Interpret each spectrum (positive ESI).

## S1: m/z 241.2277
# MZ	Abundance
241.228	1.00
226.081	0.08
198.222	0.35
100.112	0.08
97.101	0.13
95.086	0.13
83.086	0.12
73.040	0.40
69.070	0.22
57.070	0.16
Ion C14H29N2O+, likely [M+H]+ of C14H28N2O; structure open. Eluted at 4.4 min.
Candidates for C14H28N2O [M+H]+, with the chance of each: 5,5-dipentyl-1,3-diazinan-2-one, CCCCCC1(CCCCC)CNC(=O)NC1, p=0.08; 4-undecylimidazolidin-2-one, CCCCCCCCCCCC1CNC(=O)N1, p=0.08; not listed, p=0.84
Assigned peaks: 57.070 = C4H9+ (loss of C10H20N2O); 69.070 = C5H9+ (loss of C9H20N2O); 73.040 = C2H5N2O+ (loss of C12H24); 83.086 = C6H11+ (loss of C8H18N2O); 95.086 = C7H11+ (loss of C7H18N2O); 97.101 = C7H13+ (loss of C7H16N2O); 100.112 = C6H14N+ (loss of C8H15NO); 198.222 = C13H28N+ (loss of HNCO); 241.228 = precursor

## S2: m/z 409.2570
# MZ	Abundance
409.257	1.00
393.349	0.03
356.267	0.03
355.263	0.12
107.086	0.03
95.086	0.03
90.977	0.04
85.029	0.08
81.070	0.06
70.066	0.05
Small ions: 107.086 C8H11+, 95.086 C7H11+, 85.029 C4H5O2+, 81.070 C6H9+, 70.066 C4H8N+. Often a marker: 70.066 (proline immonium); isomers are possible. Eluted at 4.2 min.

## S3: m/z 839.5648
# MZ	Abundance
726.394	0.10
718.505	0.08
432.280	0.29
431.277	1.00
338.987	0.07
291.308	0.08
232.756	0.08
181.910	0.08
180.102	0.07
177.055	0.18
Ion formula probably C48H80NaO10+. A better scan would help confirm this. Eluted at 4.1 min.
Assigned peaks: 177.055 = C10H9O3+; 431.277 = C24H40NaO5+

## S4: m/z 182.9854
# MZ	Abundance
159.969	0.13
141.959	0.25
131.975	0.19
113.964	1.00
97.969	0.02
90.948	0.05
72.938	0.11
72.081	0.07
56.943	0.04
Reads as inorganic or metal-containing ion. Eluted at 4.4 min.

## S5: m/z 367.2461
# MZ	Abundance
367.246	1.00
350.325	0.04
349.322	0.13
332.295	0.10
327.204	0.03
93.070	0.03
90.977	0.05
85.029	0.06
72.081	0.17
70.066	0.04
Small ions: 93.070 C7H9+, 85.029 C4H5O2+, 72.081 C4H10N+, 70.066 C4H8N+. Often a marker: 70.066 (proline immonium); isomers are possible. Eluted at 4.3 min.

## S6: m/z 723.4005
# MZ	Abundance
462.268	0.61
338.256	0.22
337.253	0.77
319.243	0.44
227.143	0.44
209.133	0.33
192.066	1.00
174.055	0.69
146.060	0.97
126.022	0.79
No annotation. Eluted at 4.1 min.

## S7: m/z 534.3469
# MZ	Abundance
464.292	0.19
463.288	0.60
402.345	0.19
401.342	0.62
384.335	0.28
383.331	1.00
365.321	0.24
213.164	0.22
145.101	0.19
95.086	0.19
Ion C27H52NO7S+, likely [M+NH4]+ of C27H48O7S; structure open. Class: Steroids and steroid derivatives. Eluted at 4.3 min.
Candidates for C27H48O7S [M+NH4]+, with the chance of each: CC(CCCC(C)C1CCC2C3C(O)CC4CC(O)CCC4(C)C3CC(O)C12C)COS(=O)(=O)O (in silico), p=0.13; not listed, p=0.87
Assigned peaks: 95.086 = C7H11+; 145.101 = C11H13+; 213.164 = C16H21+; 463.288 = C27H43O4S+ (loss of H9NO3)

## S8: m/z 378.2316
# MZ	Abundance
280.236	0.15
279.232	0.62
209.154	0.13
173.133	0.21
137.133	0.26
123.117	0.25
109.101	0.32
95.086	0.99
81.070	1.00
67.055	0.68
Ion C18H36NO5S+, likely [M+NH4]+ of C18H32O5S; structure open. Eluted at 4.2 min.
Assigned peaks: 67.055 = C5H7+; 81.070 = C6H9+; 95.086 = C7H11+; 109.101 = C8H13+; 123.117 = C9H15+; 137.133 = C10H17+; 173.133 = C13H17+; 209.154 = C13H21O2+ (loss of C5H15NO3S); 279.232 = C18H31O2+ (loss of H5NO3S)

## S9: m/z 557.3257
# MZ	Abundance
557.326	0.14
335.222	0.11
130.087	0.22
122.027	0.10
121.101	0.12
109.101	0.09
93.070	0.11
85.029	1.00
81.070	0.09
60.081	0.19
Small ions: 130.087 C6H12NO2+, 121.101 C9H13+, 109.101 C8H13+, 93.070 C7H9+, 85.029 C4H5O2+, 81.070 C6H9+, 60.081 C3H10N+. Often a marker: 85.029 (the acylcarnitine marker); isomers are possible. Tentative formulas, best first: C28H49N2O7S+ 0.20. Eluted at 4.3 min.

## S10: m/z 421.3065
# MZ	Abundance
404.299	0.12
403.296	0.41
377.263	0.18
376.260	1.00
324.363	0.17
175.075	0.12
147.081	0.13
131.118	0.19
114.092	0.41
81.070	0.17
Ion C24H41N2O4+, likely [M+H]+ of C24H40N2O4; structure open. A better scan would help confirm this. Eluted at 4.5 min.
Assigned peaks: 81.070 = C6H9+; 114.092 = C6H12NO+; 131.118 = C6H15N2O+; 147.081 = C10H11O+; 175.075 = C11H11O2+; 403.296 = C24H39N2O3+ (loss of H2O)

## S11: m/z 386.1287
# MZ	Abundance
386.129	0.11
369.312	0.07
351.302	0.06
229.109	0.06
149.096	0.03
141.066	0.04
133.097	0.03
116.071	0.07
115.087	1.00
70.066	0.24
Ion C18H20N5O3S+, likely [M+H]+ of C18H19N5O3S; structure open. Class: Benzene and substituted derivatives. A better scan would help confirm this. Eluted at 4.4 min.
Candidates for C18H19N5O3S [M+H]+, with the chance of each: Nc1ccc(S(=O)(=O)Nc2nc3ccccc3nc2N2CCOCC2)cc1, p=0.10; not listed, p=0.90
Assigned peaks: 70.066 = C4H8N+; 115.087 = C5H11N2O+; 116.071 = C5H10NO2+; 141.066 = C6H9N2O2+; 229.109 = C12H13N4O+ (loss of C6H7NO2S); 386.129 = precursor

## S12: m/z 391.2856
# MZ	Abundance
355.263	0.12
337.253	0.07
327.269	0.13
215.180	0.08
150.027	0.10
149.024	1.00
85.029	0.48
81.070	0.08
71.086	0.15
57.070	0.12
Ion formula probably C24H39O4+. Class: Benzene and substituted derivatives. Eluted at 4.3 min.
Assigned peaks: 57.070 = C4H9+; 71.086 = C5H11+; 81.070 = C6H9+; 85.029 = C4H5O2+; 149.024 = C8H5O3+; 215.180 = C16H23+ (loss of C8H16O4); 327.269 = C23H35O+ (loss of CH2O2 + H2O); 337.253 = C24H33O+ (loss of 3 H2O); 355.263 = C24H35O2+ (loss of 2 H2O)

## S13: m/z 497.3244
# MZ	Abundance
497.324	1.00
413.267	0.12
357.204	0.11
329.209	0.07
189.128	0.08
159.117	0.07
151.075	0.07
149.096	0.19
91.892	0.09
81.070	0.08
Ion formula probably C29H46NaO5+. This ion alone may not settle the call. Eluted at 4.2 min.
Assigned peaks: 81.070 = C6H9+; 149.096 = C10H13O+; 151.075 = C9H11O2+; 159.117 = C12H15+; 189.128 = C13H17O+; 329.209 = C19H30NaO3+ (loss of C10H16O2); 357.204 = C20H30NaO4+ (loss of C9H16O); 413.267 = C24H38NaO4+ (loss of C5H8O); 497.324 = precursor

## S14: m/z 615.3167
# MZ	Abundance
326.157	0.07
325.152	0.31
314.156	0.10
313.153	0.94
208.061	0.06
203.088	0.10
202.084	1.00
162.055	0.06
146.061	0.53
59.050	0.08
Tentatively Urobilinogen, CCC1=C(C)C(Cc2[nH]c(Cc3[nH]c(CC4NC(=O)C(C)=C4CC)c(C)c3CCC(=O)O)c(CCC(=O)O)c2C)NC1=O (C33H44N4O6, [M+Na]+). Class: Tetrapyrroles and derivatives. Eluted at 4.3 min.
Candidates for C33H44N4O6 [M+Na]+, with the chance of each: Urobilinogen, CCC1=C(C)C(Cc2[nH]c(Cc3[nH]c(CC4NC(=O)C(C)=C4CC)c(C)c3CCC(=O)O)c(CCC(=O)O)c2C)NC1=O, p=0.53; CCC1=C(C)C(Cc2[nH]c(Cc3[nH]c(CC4NC(=O)C(CC)=C4C)c(C)c3CCC(=O)O)c(CCC(=O)O)c2C)NC1=O, p=0.16; not listed, p=0.31
Assigned peaks: 59.050 = C3H7O+; 146.061 = C9H8NO+; 162.055 = C9H8NO2+; 202.084 = C10H13NNaO2+; 208.061 = C10H10NO4+; 313.153 = C16H22N2NaO3+

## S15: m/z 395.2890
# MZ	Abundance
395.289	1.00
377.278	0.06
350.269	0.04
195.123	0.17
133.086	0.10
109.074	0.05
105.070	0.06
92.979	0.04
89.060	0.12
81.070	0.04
Ion C20H40N2NaO4+, likely [M+Na]+ of C20H40N2O4; structure open. Class: Carboxylic acids and derivatives. This ion alone may not settle the call. Eluted at 4.2 min.
Assigned peaks: 81.070 = C6H9+; 105.070 = C8H9+; 109.074 = C4H10N2Na+; 377.278 = C20H38N2NaO3+ (loss of H2O); 395.289 = precursor

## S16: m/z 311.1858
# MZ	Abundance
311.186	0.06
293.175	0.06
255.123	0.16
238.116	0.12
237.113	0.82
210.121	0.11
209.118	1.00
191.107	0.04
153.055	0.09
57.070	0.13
Ion C17H27O5+, likely [M+H]+ of C17H26O5; structure open. Eluted at 4.4 min.
Assigned peaks: 57.070 = C4H9+; 153.055 = C8H9O3+ (loss of C9H18O2); 209.118 = C12H17O3+ (loss of C5H10O2); 237.113 = C13H17O4+ (loss of C4H10O); 255.123 = C13H19O5+ (loss of C4H8); 293.175 = C17H25O4+ (loss of H2O); 311.186 = precursor

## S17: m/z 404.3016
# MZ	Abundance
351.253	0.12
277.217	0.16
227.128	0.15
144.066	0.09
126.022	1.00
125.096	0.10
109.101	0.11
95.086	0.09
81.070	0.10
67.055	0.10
The ion is C21H42NO6+. A better scan would help confirm this. Some main peaks are unassigned, so the spectrum may be mixed. Eluted at 4.2 min.

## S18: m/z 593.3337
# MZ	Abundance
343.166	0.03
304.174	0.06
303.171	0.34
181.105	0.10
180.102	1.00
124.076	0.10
Tentatively Urobilinogen, CCC1=C(C)C(Cc2[nH]c(Cc3[nH]c(CC4NC(=O)C(C)=C4CC)c(C)c3CCC(=O)O)c(CCC(=O)O)c2C)NC1=O (C33H44N4O6, [M+H]+). Class: Tetrapyrroles and derivatives. Eluted at 4.3 min.
Candidates for C33H44N4O6 [M+H]+, with the chance of each: Urobilinogen, CCC1=C(C)C(Cc2[nH]c(Cc3[nH]c(CC4NC(=O)C(C)=C4CC)c(C)c3CCC(=O)O)c(CCC(=O)O)c2C)NC1=O, p=0.65; CCC1=C(C)C(Cc2[nH]c(Cc3[nH]c(CC4NC(=O)C(CC)=C4C)c(C)c3CCC(=O)O)c(CCC(=O)O)c2C)NC1=O, p=0.06; not listed, p=0.29
Assigned peaks: 124.076 = C7H10NO+; 180.102 = C10H14NO2+; 303.171 = C17H23N2O3+

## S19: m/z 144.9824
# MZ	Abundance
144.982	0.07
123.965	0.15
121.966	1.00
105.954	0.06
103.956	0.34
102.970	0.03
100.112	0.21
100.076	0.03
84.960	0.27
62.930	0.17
Reads as inorganic or metal-containing ion. Eluted at 4.4 min.

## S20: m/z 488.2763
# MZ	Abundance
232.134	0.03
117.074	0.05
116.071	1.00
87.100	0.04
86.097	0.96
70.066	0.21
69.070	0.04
Ion formula probably C26H38N3O6+. Class: Carboxylic acids and derivatives. Eluted at 4.4 min.
Assigned peaks: 70.066 = C4H8N+; 86.097 = C5H12N+; 116.071 = C5H10NO2+

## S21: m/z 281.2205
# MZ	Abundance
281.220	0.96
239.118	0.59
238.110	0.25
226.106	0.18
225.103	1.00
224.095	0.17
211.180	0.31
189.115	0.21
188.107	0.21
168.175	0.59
The ion is C14H30N2NaO2+. This ion alone may not settle the call. Eluted at 4.3 min.

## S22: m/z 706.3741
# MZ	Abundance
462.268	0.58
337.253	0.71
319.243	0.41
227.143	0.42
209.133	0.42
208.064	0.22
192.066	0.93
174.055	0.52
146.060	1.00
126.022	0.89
Ion formula probably C36H56N3O9S+. Eluted at 4.1 min.
Assigned peaks: 126.022 = C2H8NO3S+; 146.060 = C9H8NO+; 174.055 = C10H8NO2+; 192.066 = C10H10NO3+; 208.064 = C7H14NO4S+; 227.143 = C16H19O+; 462.268 = C26H40NO4S+

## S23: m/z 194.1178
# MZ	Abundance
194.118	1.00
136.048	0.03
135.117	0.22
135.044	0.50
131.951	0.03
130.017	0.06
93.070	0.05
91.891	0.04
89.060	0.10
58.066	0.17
Ion formula probably C11H16NO2+. Eluted at 4.3 min.
Candidates, with the chance of each: (3-carboxyphenyl)methyl-trimethylazanium, C[N+](C)(C)Cc1cccc(C(=O)O)c1 as [M]+, p=0.30; (4-carboxyphenyl)methyl-trimethylazanium, C[N+](C)(C)Cc1ccc(C(=O)O)cc1 as [M]+, p=0.17; 1,3-Benzodioxolylbutanamine, CCC(N)Cc1ccc2c(c1)OCO2 as [M+H]+, p=0.07; not listed, p=0.46
Assigned peaks: 58.066 = C3H8N+ (loss of C8H8O2); 93.070 = C7H9+ (loss of C4H7NO2); 135.044 = C8H7O2+ (loss of C3H9N); 135.117 = C10H15+ (loss of CHNO2); 194.118 = precursor

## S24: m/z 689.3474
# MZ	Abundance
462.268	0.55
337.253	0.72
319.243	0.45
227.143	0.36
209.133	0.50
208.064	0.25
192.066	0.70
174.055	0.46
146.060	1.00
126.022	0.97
Unassigned. Eluted at 4.1 min.

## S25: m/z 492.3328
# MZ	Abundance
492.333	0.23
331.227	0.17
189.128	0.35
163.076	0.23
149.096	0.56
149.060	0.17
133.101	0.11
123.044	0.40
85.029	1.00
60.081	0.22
Ion formula probably C28H46NO6+. Class: Fatty Acyls. A better scan would help confirm this. Eluted at 4.2 min.
Assigned peaks: 60.081 = C3H10N+; 85.029 = C4H5O2+; 123.044 = C7H7O2+; 133.101 = C10H13+; 149.060 = C9H9O2+; 149.096 = C10H13O+; 163.076 = C10H11O2+; 189.128 = C13H17O+; 331.227 = C21H31O3+ (loss of C7H15NO3); 492.333 = precursor

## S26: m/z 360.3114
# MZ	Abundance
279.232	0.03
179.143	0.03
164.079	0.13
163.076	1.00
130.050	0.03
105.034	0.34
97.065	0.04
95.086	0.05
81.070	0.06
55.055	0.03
Tentative formulas, best first: C20H42NO4+ 0.74. Top candidate: [M+NH4]+ of C20H38O4. If C20H42NO4+: fragments: 105.034 C7H5O+, 95.086 C7H11+, 81.070 C6H9+. Eluted at 4.4 min.

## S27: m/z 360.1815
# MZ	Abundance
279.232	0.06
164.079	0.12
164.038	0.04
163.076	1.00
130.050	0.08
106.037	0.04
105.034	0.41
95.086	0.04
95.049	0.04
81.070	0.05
Ion C20H26NO5+, likely [M+NH4]+ of C20H22O5; structure open. A better scan would help confirm this. Eluted at 4.4 min.
Candidates for C20H22O5 [M+NH4]+, with the chance of each: Di(propylene glycol) dibenzoate, CC(COCC(C)OC(=O)c1ccccc1)OC(=O)c1ccccc1, p=0.20; 2-(2-benzoyloxypropoxy)propyl benzoate, CC(COC(=O)c1ccccc1)OCC(C)OC(=O)c1ccccc1, p=0.16; 3-(3-benzoyloxypropoxy)propyl benzoate, O=C(OCCCOCCCOC(=O)c1ccccc1)c1ccccc1, p=0.14; 2-(1-benzoyloxypropan-2-yloxy)propyl benzoate, CC(COC(=O)c1ccccc1)OC(C)COC(=O)c1ccccc1, p=0.09; not listed, p=0.41
Assigned peaks: 81.070 = C6H9+; 95.049 = C6H7O+; 105.034 = C7H5O+; 163.076 = C10H11O2+ (loss of C10H15NO3)

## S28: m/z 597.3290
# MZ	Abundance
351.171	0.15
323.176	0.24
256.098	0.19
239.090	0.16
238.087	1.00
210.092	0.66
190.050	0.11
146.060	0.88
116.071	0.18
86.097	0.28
Ion formula probably C32H45N4O7+. This ion alone may not settle the call. Eluted at 4.2 min.
Assigned peaks: 86.097 = C5H12N+; 116.071 = C5H10NO2+; 146.060 = C9H8NO+; 190.050 = C10H8NO3+; 210.092 = C14H12NO+; 238.087 = C15H12NO2+; 256.098 = C15H14NO3+; 323.176 = C20H23N2O2+; 351.171 = C21H23N2O3+

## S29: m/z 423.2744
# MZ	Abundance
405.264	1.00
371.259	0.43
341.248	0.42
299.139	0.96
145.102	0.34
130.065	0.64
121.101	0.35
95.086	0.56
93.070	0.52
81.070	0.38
Ion C24H39O6+, likely [M+H]+ of C24H38O6; structure open. A better scan would help confirm this. Eluted at 4.1 min.
Assigned peaks: 81.070 = C6H9+; 93.070 = C7H9+; 95.086 = C7H11+; 121.101 = C9H13+; 145.102 = C11H13+; 341.248 = C23H33O2+ (loss of CH6O4); 405.264 = C24H37O5+ (loss of H2O)

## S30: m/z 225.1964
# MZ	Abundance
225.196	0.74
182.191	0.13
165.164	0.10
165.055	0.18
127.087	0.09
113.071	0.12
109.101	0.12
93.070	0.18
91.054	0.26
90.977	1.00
The ion is C13H25N2O+. A better scan would help confirm this. Eluted at 4.3 min.

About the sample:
Organism or sample type: Mus musculus
Instrument: Q Exactive
Method: C18 positive mode DDA Q Exactive
Material: feces
Title: Maternal Infant Mouse Antibiotics
Tags: antibiotics, milk
